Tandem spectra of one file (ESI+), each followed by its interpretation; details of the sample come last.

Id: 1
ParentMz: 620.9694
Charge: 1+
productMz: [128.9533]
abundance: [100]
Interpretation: Likely inorganic or metal-containing ion. It comes off at 21.2 min.

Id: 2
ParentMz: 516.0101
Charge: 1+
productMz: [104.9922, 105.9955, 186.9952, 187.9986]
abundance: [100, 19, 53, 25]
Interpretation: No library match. Ranked ion formulas (unconfirmed): C15H20NO13P2S+, score 0.09. It comes off at 21.3 min.

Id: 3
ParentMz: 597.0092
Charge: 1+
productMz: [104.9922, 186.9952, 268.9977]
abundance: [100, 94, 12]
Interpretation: Reads as salt cluster ion (C14H21O14Na8+). It comes off at 21.3 min.

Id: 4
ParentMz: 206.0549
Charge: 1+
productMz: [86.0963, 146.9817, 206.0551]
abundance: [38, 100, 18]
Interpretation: [M+Na]+ of C5H14NO4P, probably Phosphocholine, C[N+](C)(C)CCOP(=O)([O-])O. It comes off at 21.5 min.
Ranked candidates for C5H14NO4P [M+Na]+: Phosphocholine, C[N+](C)(C)CCOP(=O)([O-])O, p=89%; something else, p=11%
Peak formulas, by exact mass: 86.0963: C5H12N+; 146.9817: C2H5NaO4P+; 206.0551: C5H14NNaO4P+ (precursor)

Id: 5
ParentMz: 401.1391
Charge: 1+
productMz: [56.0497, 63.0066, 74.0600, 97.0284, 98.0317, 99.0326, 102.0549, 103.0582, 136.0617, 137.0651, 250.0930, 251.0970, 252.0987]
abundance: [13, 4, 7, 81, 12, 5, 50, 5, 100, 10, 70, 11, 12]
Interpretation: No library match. Ranked ion formulas (unconfirmed): C14H21N6O8+, score 0.13. Small ions: 136.0617 C5H6N5+, 102.0549 C4H8NO2+, 97.0284 C5H5O2+, 74.0600 C3H8NO+, 56.0497 C3H6N+. Commonly read as 136.0617 (protonated adenine), though other structures fit. It comes off at 22.0 min.

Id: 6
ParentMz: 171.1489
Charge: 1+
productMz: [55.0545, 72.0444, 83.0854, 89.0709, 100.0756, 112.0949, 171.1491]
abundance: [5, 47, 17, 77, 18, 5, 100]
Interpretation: Likely formula C9H18N2O ([M+H]+, ion C9H19N2O+). It comes off at 22.3 min.
Ranked candidates for C9H18N2O [M+H]+: 3-Cyclohexyl-1,1-dimethylurea, CN(C)C(=O)NC1CCCCC1, p=28%; something else, p=72%
Peak formulas, by exact mass: 55.0545: C4H7+; 72.0444: C3H6NO+; 83.0854: C6H11+; 89.0709: C3H9N2O+; 100.0756: C5H10NO+; 171.1491: C9H19N2O+ (precursor)

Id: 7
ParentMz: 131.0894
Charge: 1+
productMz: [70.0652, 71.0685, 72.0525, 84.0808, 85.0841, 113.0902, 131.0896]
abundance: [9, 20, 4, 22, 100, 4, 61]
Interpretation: Tentative composition C6H12NO2+. The selected precursor is its M+1 isotope peak. It comes off at 22.5 min.

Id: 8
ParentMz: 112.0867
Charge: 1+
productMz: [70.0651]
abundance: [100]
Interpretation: Composition C5H10N3+; not identified further. This scan alone may not settle the call. It comes off at 22.6 min.
Peak formulas, by exact mass: 70.0651: C4H8N+

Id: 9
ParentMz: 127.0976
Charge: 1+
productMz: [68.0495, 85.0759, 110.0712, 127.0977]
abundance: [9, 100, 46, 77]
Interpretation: Likely formula C5H10N4 ([M+H]+, ion C5H11N4+). It comes off at 22.6 min.
Ranked candidates for C5H10N4 [M+H]+: 2-(3-cyanopropyl)guanidine, N#CCCCN=C(N)N, p=49%; 5,6-dihydro-1H-pyridazine-2-carboximidamide, N=C(N)N1C=CCCN1, p=4%; something else, p=47%
Peak formulas, by exact mass: 68.0495: C4H6N+; 85.0759: C4H9N2+; 110.0712: C5H8N3+; 127.0977: C5H11N4+ (precursor)

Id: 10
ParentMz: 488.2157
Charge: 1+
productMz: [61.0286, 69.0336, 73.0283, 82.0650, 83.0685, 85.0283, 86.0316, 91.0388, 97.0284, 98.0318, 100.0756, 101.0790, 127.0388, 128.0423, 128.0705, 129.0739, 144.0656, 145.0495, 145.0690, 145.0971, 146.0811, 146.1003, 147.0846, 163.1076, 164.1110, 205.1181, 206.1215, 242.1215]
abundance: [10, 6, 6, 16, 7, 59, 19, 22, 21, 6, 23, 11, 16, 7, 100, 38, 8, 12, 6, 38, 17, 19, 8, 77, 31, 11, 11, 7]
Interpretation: Likely Glucosylgalactosyl hydroxylysine, NCC(CCC(N)C(=O)O)OC1OC(CO)C(O)C(O)C1OC1OC(CO)C(O)C(O)C1O or a close isomer (C18H34N2O13, [M+H]+). The selected precursor is its M+1 isotope peak. It comes off at 23.0 min.

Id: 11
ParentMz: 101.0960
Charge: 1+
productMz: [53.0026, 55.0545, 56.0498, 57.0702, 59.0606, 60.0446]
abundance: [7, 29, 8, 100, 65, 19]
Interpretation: Likely formula C6H12O ([M+H]+, ion C6H13O+). The spectrum may be mixed. It comes off at 23.7 min.
Ranked candidates: n-Butyl vinyl ether, C=COCCCC as [M+H]+, p=16%; 2-Butoxyethanol, CCCCOCCO as [M+H-H2O]+, p=4%; 1-ethenoxy-2-methylpropane, C=COCC(C)C as [M+H]+, p=4%; 3-methylpentanal, CCC(C)CC=O as [M+H]+, p=3%; 3,3-Dimethylbutyraldehyde, CC(C)(C)CC=O as [M+H]+, p=3%; something else, p=70%
Peak formulas, by exact mass: 55.0545: C4H7+; 57.0702: C4H9+

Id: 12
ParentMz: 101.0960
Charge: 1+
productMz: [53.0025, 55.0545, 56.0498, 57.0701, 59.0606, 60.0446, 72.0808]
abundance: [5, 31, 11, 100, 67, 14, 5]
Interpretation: Likely formula C6H12O ([M+H]+, ion C6H13O+). It comes off at 24.8 min.
Ranked candidates: n-Butyl vinyl ether, C=COCCCC as [M+H]+, p=16%; 2-Butoxyethanol, CCCCOCCO as [M+H-H2O]+, p=4%; 1-ethenoxy-2-methylpropane, C=COCC(C)C as [M+H]+, p=4%; 3-methylpentanal, CCC(C)CC=O as [M+H]+, p=3%; 3,3-Dimethylbutyraldehyde, CC(C)(C)CC=O as [M+H]+, p=3%; something else, p=70%
Peak formulas, by exact mass: 55.0545: C4H7+; 57.0701: C4H9+

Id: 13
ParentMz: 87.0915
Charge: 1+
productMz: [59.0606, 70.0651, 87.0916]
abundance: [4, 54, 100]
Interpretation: Likely formula C4H10N2 ([M+H]+, ion C4H11N2+). It comes off at 26.5 min.
Peak formulas, by exact mass: 59.0606: C2H7N2+; 70.0651: C4H8N+; 87.0916: C4H11N2+ (precursor)

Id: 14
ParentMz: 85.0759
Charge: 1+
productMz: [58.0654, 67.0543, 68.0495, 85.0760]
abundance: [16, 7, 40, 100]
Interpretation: Likely formula C4H8N2 ([M+H]+, ion C4H9N2+). It comes off at 27.8 min.
Ranked candidates for C4H8N2 [M+H]+: 4-aminobutanenitrile, N#CCCCN, p=6%; 2-methylpropane-1,3-diimine, CC(C=N)C=N, p=4%; something else, p=90%
Peak formulas, by exact mass: 58.0654: C3H8N+; 68.0495: C4H6N+; 85.0760: C4H9N2+ (precursor)

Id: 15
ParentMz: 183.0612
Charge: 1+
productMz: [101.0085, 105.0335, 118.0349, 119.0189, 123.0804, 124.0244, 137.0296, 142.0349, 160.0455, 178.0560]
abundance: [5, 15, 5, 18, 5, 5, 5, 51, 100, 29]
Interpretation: Reads as magnesium adduct ion (MgC6H11N2O3+). It comes off at 29.1 min.

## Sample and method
Species: Mus musculus
MS platform: Thermo Exactive Plus Orbitrap
Genotype: wild type
Time: 9 h
Material: bone marrow-derived macrophages
Treatment: cystine starvation plus LPS
Method: HILIC, positive mode
This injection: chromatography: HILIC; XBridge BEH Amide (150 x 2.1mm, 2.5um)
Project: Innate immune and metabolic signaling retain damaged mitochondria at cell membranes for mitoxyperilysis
